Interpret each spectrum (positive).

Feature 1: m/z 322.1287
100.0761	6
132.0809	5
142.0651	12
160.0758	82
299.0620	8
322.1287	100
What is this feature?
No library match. No formula scored well. Retention time: 0.6 min.

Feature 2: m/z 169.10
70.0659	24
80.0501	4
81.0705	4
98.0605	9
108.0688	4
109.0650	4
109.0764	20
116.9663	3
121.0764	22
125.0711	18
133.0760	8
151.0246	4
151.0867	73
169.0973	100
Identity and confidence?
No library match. No formula scored well. Retention time: 0.8 min.

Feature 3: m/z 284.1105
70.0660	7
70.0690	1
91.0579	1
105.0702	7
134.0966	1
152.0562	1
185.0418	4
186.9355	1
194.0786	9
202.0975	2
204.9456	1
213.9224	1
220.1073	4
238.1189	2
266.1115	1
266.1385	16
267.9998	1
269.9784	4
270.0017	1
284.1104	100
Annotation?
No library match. No formula scored well. Retention time: 0.8 min.

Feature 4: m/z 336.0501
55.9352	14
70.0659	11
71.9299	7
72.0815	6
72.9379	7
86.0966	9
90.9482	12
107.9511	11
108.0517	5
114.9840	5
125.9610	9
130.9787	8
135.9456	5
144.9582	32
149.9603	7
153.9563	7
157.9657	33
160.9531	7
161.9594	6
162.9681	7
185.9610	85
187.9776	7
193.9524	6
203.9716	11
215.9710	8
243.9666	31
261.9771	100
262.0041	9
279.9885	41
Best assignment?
Reads as inorganic or metal-containing ion. (p = 0.80). Retention time: 1.8 min.

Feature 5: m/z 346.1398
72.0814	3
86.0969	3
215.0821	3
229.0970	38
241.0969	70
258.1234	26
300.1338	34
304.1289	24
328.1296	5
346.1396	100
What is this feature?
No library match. No formula scored well. Retention time: 1.8 min.

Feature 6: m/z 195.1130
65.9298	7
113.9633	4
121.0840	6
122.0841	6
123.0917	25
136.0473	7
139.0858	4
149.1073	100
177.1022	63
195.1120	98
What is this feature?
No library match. No formula scored well. Retention time: 1.9 min.

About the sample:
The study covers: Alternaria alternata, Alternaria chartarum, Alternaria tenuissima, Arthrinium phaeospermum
Mass spectrometer: Q Exactive Plus
Preparation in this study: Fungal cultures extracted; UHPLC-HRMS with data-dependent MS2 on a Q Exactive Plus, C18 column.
Method: UHPLC-HRMS ddMS2 C18 Q Exactive Plus
Dataset: environmental fungi dataset 01
MassIVE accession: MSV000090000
